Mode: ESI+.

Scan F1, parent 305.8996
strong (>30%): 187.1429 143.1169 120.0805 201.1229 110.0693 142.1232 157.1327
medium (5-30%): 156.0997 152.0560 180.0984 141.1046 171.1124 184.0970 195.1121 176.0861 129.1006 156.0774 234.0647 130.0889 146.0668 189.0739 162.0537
No formula scored well. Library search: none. It comes off at 0.5 min.

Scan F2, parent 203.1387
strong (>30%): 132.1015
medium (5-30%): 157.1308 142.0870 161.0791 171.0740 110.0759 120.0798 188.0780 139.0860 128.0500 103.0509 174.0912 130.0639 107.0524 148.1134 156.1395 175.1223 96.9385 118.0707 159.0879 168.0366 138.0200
C9H19N2O3+; most likely C9H18N2O3 as [M+H]+. No structure assigned. It comes off at 0.6 min.

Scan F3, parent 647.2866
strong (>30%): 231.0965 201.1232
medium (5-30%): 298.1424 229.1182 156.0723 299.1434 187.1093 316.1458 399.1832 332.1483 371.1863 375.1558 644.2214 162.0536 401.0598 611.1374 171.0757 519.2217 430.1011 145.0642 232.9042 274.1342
C26H43N6O13+; most likely C26H42N6O13 as [M+H]+. No structure assigned. Likely class: Polypeptides. A better scan would help confirm this. It comes off at 2.2 min.
Peak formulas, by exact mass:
- 145.0642: C10H9O+
- 162.0536: C9H8NO2+
- 171.0757: C7H11N2O3+
- 187.1093: C11H13N3+•
- 201.1232: C9H17N2O3+
- 231.0965: C9H15N2O5+
- 298.1424: C18H20NO3+
- 316.1458: C8H22N5O8+
- 519.2217: C16H35N6O13+

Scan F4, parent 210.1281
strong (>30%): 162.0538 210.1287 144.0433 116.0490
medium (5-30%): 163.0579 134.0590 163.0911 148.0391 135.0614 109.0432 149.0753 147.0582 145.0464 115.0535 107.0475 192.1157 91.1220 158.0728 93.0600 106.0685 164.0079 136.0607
Tentative composition C12H17FNO+. This spectrum alone may not be enough to confirm it. Some main peaks are unassigned, so the spectrum may be mixed. It comes off at 2.2 min.

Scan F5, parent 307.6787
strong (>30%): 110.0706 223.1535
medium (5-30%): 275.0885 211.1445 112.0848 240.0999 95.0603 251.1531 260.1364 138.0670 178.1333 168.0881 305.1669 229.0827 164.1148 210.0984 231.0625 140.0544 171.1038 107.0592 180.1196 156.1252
Small ions: 107.0592 C6H7N2+, 95.0603 C5H7N2+. No formula scored well. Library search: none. It comes off at 2.5 min.

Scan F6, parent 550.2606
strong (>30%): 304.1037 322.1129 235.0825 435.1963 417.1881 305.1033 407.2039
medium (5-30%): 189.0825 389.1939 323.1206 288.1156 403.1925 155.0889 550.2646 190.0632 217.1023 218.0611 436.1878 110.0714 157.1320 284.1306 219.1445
No formula scored well. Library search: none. It comes off at 2.6 min.

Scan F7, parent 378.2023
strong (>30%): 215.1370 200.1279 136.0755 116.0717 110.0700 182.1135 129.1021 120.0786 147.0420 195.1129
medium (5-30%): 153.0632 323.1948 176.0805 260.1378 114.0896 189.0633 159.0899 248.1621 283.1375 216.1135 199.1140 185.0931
Small ions: 136.0755 C8H10NO+, 129.1021 C6H13N2O+, 110.0700 C5H8N3+. No formula scored well. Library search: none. It comes off at 2.7 min.

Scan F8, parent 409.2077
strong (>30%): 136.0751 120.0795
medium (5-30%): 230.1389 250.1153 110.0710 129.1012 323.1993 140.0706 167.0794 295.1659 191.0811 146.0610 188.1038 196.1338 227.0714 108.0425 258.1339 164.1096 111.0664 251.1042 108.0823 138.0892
Small ions: 140.0706 C7H10NO2+, 120.0795 C8H10N+. No formula scored well. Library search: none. It comes off at 3.1 min.

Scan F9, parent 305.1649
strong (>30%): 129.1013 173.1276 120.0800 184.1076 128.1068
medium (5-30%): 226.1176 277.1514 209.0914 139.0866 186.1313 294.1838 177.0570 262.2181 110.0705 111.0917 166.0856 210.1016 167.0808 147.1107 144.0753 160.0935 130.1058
Small ions: 139.0866 C7H11N2O+, 128.1068 C7H14NO+, 120.0800 C8H10N+, 111.0917 C6H11N2+, 110.0705 C5H8N3+. No formula scored well. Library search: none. It comes off at 3.1 min.

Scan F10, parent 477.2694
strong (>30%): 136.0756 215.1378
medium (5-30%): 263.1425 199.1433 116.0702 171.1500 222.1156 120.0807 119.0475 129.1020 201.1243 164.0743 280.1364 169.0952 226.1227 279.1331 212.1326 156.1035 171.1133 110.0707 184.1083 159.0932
Tentative composition C24H37N4O6+. It comes off at 3.2 min.
Peak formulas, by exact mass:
- 110.0707: C5H8N3+
- 116.0702: C5H10NO2+
- 119.0475: C6H5N3+•
- 120.0807: C8H10N+
- 129.1020: C6H13N2O+
- 136.0756: C8H10NO+
- 171.1133: C8H15N2O2+
- 184.1083: C8H14N3O2+
- 199.1433: C10H19N2O2+
- 201.1243: C12H15N3+•
- 215.1378: C10H19N2O3+
- 222.1156: C15H14N2+•
- 226.1227: C15H16NO+
- 279.1331: C14H19N2O4+

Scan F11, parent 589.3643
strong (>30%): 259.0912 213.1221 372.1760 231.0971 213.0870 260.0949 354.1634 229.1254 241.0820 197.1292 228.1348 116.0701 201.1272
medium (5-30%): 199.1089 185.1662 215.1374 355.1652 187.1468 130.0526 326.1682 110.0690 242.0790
Small ions: 116.0701 C5H10NO2+. No formula scored well. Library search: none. It comes off at 3.5 min.

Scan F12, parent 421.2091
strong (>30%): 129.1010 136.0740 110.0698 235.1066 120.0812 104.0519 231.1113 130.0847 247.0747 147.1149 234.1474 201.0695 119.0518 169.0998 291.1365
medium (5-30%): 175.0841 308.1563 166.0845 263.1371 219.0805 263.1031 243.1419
Small ions: 120.0812 C8H10N+. No formula scored well. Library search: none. It comes off at 3.8 min.

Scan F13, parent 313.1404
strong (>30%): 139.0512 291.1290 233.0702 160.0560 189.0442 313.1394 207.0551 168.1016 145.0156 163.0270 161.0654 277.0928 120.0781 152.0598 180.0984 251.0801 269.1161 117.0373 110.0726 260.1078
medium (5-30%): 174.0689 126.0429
No formula scored well. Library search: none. It comes off at 3.9 min.

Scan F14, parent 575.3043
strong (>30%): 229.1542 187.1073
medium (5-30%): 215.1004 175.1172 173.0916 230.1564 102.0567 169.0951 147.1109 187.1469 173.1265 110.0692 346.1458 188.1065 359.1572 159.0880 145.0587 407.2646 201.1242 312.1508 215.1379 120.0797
Small ions: 173.0916 C7H13N2O3+, 120.0797 C8H10N+. No formula scored well. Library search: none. It comes off at 4.1 min.

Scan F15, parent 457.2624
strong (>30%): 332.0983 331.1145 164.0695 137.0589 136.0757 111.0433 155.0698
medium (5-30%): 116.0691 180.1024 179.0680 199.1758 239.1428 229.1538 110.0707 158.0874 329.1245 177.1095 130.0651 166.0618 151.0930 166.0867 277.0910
Small ions: 166.0867 C9H12NO2+, 136.0757 C8H10NO+, 130.0651 C9H8N+, 110.0707 C5H8N3+. No formula scored well. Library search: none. It comes off at 4.3 min.

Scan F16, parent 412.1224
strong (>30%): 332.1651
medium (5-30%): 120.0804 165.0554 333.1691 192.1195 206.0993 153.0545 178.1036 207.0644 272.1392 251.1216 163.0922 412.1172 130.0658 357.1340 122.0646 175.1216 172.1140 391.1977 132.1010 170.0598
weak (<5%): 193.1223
Tentative composition C19H23FNO6S+. It comes off at 4.5 min.
Peak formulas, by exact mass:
- 120.0804: C8H10N+
- 130.0658: C6H9FNO+
- 132.1010: C6H14NO2+
- 163.0922: C11H12F+
- 165.0554: C6H10FO4+
- 172.1140: C9H18NS+
- 251.1216: C18H16F+
- 332.1651: C19H23FNO3+ (loss of SO3)
- 412.1172: precursor
Candidates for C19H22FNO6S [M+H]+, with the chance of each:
- COc1cc(OCC2CNCCC2c2ccc(F)cc2)ccc1OS(=O)(=O)O (0.39)
- other (0.61)

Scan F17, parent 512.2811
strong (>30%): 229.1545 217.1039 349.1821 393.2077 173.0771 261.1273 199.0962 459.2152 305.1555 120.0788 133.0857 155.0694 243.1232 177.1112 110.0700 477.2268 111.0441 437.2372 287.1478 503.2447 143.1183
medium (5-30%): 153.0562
Small ions: 143.1183 C7H15N2O+, 133.0857 C6H13O3+, 111.0441 C6H7O2+, 110.0700 C5H8N3+. Tentative formulas, best first: C24H43NNaO9+ (87% of fragment height). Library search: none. It comes off at 4.5 min.

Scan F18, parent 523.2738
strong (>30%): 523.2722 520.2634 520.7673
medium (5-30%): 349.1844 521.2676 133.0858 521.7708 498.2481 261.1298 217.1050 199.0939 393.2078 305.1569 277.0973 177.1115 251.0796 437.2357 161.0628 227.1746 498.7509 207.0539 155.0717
Small ions: 133.0858 C6H13O3+. No formula scored well. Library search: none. It comes off at 4.5 min.

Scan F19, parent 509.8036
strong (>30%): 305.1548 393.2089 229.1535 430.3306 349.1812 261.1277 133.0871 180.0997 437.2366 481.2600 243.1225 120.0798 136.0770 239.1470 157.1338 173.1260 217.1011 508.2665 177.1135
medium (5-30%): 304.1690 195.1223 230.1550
Small ions: 157.1338 C8H17N2O+, 120.0798 C8H10N+. No formula scored well. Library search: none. It comes off at 4.5 min.

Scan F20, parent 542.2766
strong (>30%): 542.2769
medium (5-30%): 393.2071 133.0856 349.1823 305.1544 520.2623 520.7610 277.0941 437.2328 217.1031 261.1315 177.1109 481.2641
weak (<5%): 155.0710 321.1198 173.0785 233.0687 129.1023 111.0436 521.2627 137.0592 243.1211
Small ions: 133.0856 C6H13O3+, 129.1023 C6H13N2O+. No formula scored well. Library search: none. It comes off at 4.6 min.

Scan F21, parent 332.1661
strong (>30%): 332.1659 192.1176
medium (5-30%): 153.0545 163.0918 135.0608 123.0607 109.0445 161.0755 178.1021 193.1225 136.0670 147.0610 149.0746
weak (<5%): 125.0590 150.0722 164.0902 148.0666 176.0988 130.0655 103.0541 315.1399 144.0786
[M+H]+ of C19H22FNO3; best candidate, uncertain: COc1cc(OCC2CNCCC2c2ccc(F)cc2)ccc1O. It comes off at 4.8 min.
Peak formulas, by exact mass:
- 109.0445: C7H6F+
- 123.0607: C8H8F+
- 125.0590: C7H9O2+
- 135.0608: C9H8F+
- 147.0610: C10H8F+
- 153.0545: C8H9O3+
- 161.0755: C11H10F+
- 163.0918: C11H12F+
- 178.1021: C11H13FN+
- 192.1176: C12H15FN+
- 315.1399: C19H20FO3+ (loss of NH3)
- 332.1659: precursor
Candidates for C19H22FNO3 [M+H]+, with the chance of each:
- COc1cc(OCC2CNCCC2c2ccc(F)cc2)ccc1O (0.60)
- COc1ccc(OCC2CNCCC2c2ccc(F)cc2)cc1O (0.13)
- other (0.27)

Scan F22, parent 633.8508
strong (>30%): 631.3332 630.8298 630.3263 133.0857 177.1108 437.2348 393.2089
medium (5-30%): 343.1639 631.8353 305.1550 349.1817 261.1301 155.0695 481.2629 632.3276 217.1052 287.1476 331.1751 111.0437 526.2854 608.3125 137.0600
Small ions: 137.0600 C8H9O2+, 133.0857 C6H13O3+. No formula scored well. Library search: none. It comes off at 4.8 min.

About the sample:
The study covers: Homo sapiens, Rattus norvegicus
MS platform: maXis
Preparation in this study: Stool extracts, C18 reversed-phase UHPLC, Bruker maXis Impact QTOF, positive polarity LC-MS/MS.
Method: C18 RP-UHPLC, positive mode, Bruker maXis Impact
Material: stool
Data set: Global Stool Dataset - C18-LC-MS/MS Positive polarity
